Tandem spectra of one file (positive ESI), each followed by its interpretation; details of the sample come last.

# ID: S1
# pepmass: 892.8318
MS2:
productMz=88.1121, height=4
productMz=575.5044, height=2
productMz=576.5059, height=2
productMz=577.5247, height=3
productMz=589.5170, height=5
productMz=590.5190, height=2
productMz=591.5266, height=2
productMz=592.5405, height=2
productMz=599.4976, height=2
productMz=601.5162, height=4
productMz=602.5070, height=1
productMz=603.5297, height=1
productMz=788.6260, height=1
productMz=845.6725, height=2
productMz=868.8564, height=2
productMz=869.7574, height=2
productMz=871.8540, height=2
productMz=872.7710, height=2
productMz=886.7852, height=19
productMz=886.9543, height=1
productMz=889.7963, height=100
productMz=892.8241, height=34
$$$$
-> Ion formula probably C56H110NO6+. This scan alone may not settle the call. Much of the strong signal is not assigned to this ion. RT = 625 s

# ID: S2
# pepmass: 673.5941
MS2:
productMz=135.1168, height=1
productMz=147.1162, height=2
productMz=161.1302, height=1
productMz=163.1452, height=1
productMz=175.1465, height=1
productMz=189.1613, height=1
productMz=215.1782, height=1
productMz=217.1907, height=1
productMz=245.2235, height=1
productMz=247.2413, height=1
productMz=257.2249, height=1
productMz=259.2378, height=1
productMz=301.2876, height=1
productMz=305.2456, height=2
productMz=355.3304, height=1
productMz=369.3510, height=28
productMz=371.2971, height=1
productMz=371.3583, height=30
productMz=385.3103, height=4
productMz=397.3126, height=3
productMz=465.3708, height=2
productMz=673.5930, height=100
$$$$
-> Composition C47H77O2+; not identified further. Likely class: Steroids and steroid derivatives. Estimated probability 0.94. RT = 637 s.
Peaks:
- 147.1162 C11H15+
- 175.1465 C13H19+
- 305.2456 C20H33O2+
- 369.3510 C27H45+
- 385.3103 C26H41O2+
- 397.3126 C27H41O2+
- 465.3708 C32H49O2+
- 673.5930 precursor

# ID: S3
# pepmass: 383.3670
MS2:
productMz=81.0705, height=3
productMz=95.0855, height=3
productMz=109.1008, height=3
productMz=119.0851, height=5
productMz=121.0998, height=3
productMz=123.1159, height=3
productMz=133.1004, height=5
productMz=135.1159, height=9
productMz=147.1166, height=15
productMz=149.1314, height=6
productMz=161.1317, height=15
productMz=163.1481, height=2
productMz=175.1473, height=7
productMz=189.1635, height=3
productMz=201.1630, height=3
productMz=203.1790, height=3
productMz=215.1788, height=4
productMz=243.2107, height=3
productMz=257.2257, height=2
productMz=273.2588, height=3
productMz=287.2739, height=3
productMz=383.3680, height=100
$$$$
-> Composition C28H47+; not identified further. Likely class: Steroids and steroid derivatives. Estimated probability 1.00. RT = 642 s.
Structure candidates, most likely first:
- Campesterol, CC(C)C(C)CCC(C)C1CCC2C3CC=C4CC(O)CCC4(C)C3CCC12C as [M+H-H2O]+ 0.30
- 6alpha-hydroxycampestanol, CC(C)C(C)CCC(C)C1CCC2C3CC(O)C4CC(O)CCC4(C)C3CCC12C as [M+H-2H2O]+ 0.04
- other 0.66
Peaks:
- 81.0705 C6H9+
- 95.0855 C7H11+
- 109.1008 C8H13+
- 119.0851 C9H11+
- 121.0998 C9H13+
- 123.1159 C9H15+
- 133.1004 C10H13+
- 135.1159 C10H15+
- 147.1166 C11H15+
- 149.1314 C11H17+
- 161.1317 C12H17+
- 163.1481 C12H19+
- 175.1473 C13H19+
- 189.1635 C14H21+
- 201.1630 C15H21+
- 203.1790 C15H23+
- 215.1788 C16H23+
- 243.2107 C18H27+
- 257.2257 C19H29+
- 273.2588 C20H33+
- 287.2739 C21H35+ (loss of C7H12)
- 383.3680 precursor

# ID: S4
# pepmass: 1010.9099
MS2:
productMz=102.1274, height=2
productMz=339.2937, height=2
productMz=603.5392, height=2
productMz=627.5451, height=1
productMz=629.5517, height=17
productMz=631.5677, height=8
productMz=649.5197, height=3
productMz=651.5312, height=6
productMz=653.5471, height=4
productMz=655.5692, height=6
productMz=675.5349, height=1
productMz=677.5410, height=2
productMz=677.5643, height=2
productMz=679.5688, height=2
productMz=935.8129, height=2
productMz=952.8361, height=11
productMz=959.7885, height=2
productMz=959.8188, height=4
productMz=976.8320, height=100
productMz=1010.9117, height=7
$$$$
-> Ion formula probably C65H118NO6+. The selected precursor is its M+2 isotope peak. RT = 636 s

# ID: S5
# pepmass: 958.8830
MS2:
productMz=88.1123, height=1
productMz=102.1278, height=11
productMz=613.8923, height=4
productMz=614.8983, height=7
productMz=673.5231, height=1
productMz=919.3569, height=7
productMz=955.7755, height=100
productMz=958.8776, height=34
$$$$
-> Ion formula probably C61H116NO6+. This scan alone may not settle the call. Much of the strong signal is not assigned to this ion. RT = 630 s

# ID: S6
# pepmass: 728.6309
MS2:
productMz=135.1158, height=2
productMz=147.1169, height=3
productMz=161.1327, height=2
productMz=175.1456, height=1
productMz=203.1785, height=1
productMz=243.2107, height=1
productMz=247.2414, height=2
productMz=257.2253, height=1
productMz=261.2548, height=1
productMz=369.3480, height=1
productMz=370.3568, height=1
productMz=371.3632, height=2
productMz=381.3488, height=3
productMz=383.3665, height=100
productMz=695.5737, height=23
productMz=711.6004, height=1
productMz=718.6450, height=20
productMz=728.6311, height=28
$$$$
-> [M+NH4]+ of C50H78O2; a weak lead is SE 28:1/22:6, CCC=CCC=CCC=CCC=CCC=CCC=CCCC(=O)OC1CCC2(C)C(=CCC3C2CCC2(C)C(C(C)CCC(C)C(C)C)CCC32)C1 or something close to it. Estimated probability 0.57. RT = 638 s.
Structure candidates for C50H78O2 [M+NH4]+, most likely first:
- SE 28:1/22:6, CCC=CCC=CCC=CCC=CCC=CCC=CCCC(=O)OC1CCC2(C)C(=CCC3C2CCC2(C)C(C(C)CCC(C)C(C)C)CCC32)C1 0.57
- other 0.43
Peaks:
- 383.3665 C28H47+
- 728.6311 precursor

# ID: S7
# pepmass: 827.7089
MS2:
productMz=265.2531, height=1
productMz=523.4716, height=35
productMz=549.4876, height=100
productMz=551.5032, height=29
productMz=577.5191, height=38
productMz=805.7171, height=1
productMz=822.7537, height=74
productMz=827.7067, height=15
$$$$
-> Ion formula probably C51H96NaO6+. Estimated probability 0.58. RT = 624 s

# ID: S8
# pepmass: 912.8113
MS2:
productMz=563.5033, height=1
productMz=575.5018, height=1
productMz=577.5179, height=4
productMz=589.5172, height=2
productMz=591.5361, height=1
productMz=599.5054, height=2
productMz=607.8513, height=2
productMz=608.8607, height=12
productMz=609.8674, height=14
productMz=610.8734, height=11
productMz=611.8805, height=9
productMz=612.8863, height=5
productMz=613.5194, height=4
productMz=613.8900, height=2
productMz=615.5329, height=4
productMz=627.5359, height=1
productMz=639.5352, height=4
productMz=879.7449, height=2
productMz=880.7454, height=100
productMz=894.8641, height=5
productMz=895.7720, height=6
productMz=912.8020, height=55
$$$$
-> Ion C58H106NO6+, likely [M+NH4]+ of C58H102O6; structure open. This scan alone may not settle the call. Estimated probability 0.77. RT = 627 s.
Peaks:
- 615.5329 C40H71O4+
- 895.7720 C58H103O6+ (loss of NH3)
- 912.8020 precursor

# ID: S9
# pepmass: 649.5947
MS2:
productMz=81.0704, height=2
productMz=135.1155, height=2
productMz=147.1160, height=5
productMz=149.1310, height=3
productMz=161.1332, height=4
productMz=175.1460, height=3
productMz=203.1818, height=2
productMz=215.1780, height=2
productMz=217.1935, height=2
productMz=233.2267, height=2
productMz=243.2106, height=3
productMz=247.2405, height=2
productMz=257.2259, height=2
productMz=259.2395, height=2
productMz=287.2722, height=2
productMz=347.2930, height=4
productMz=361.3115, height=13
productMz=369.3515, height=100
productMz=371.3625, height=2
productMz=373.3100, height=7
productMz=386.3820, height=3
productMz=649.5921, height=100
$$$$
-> Tentatively the lipid CE 18:2 (C45H76O2, [M+H]+). Estimated probability 0.56. RT = 647 s.
Peaks:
- 147.1160 C11H15+
- 361.3115 C24H41O2+
- 369.3515 C27H45+
- 373.3100 C25H41O2+
- 649.5921 precursor

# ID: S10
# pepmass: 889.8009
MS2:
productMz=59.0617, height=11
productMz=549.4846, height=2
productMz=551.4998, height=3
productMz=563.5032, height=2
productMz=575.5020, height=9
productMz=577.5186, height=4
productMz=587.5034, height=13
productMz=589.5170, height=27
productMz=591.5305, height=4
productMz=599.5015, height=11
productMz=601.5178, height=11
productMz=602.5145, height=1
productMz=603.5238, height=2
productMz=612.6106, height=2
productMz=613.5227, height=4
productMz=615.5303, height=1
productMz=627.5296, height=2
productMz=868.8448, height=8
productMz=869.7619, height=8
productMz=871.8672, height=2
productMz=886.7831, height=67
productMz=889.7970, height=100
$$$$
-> Composition C55H105N2O6+; not identified further. Another ion of the same compound would help confirm this. RT = 625 s

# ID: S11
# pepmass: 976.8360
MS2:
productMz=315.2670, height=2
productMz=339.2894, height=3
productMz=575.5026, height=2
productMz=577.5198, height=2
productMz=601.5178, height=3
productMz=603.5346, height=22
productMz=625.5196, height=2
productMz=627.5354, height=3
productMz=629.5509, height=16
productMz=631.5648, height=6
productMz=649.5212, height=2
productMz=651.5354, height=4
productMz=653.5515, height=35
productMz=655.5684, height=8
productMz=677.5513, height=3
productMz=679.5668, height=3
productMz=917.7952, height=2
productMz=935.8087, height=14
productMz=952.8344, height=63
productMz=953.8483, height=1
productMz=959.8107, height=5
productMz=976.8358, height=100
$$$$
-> Composition C63H110NO6+; not identified further. Likely class: Glycerolipids. Estimated probability 0.91. RT = 636 s.
Peaks:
- 339.2894 C21H39O3+
- 601.5178 C39H69O4+
- 603.5346 C39H71O4+
- 627.5354 C41H71O4+
- 629.5509 C41H73O4+
- 631.5648 C41H75O4+
- 651.5354 C43H71O4+
- 653.5515 C43H73O4+
- 655.5684 C43H75O4+
- 677.5513 C45H73O4+
- 679.5668 C45H75O4+
- 935.8087 C61H107O6+ (loss of C2H3N)
- 959.8107 C63H107O6+ (loss of NH3)
- 976.8358 precursor

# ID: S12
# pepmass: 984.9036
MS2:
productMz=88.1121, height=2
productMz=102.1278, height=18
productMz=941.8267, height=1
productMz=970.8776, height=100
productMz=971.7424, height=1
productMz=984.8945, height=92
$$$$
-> Ion formula probably C63H118NO6+. Estimated probability 0.81. RT = 633 s.
Peaks:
- 970.8776 C62H116NO6+ (loss of CH2)
- 984.8945 precursor

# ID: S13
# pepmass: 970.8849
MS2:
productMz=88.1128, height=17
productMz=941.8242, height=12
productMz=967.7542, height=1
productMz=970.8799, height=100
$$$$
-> Ion formula probably C62H116NO6+. This scan alone may not settle the call. Estimated probability 0.80. RT = 633 s

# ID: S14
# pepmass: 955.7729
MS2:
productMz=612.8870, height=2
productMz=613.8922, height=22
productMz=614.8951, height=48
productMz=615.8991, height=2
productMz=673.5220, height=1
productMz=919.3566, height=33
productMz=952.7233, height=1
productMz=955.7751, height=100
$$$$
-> Ion formula probably C61H104NaO6+. This scan alone may not settle the call. Much of the strong signal is not assigned to this ion. RT = 630 s

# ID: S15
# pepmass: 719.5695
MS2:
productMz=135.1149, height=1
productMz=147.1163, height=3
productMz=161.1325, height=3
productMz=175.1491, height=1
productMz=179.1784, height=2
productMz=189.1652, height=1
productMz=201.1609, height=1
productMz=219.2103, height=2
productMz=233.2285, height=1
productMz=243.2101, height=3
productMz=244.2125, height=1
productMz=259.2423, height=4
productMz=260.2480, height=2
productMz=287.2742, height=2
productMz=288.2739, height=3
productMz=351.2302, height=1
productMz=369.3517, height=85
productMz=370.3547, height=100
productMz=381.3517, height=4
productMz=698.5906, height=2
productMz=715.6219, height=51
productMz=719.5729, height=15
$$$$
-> Probably CE 22:6, C49H76O2, as [M+Na]+. Estimated probability 0.76. RT = 635 s

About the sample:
Organism: Mus musculus
Study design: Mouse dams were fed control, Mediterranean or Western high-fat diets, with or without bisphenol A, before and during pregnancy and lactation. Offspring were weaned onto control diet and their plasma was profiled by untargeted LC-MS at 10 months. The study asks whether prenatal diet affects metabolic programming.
Treatment: maternal Western high-fat diet, no BPA
Time: 10 months
Material: plasma
Data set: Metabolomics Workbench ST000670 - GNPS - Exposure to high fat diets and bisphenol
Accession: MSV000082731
